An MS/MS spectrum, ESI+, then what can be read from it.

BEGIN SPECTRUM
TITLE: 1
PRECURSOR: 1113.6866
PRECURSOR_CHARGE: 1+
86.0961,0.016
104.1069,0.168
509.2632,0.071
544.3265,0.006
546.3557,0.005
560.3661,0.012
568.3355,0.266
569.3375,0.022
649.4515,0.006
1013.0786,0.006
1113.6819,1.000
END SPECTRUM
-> Small ions: 104.1069 C5H14NO+, 86.0961 C5H12N+. Often a marker: 104.1069 (choline); isomers are possible.

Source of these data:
Species: Homo sapiens
Instrument: 6545 Q-TOF LC/MS
Study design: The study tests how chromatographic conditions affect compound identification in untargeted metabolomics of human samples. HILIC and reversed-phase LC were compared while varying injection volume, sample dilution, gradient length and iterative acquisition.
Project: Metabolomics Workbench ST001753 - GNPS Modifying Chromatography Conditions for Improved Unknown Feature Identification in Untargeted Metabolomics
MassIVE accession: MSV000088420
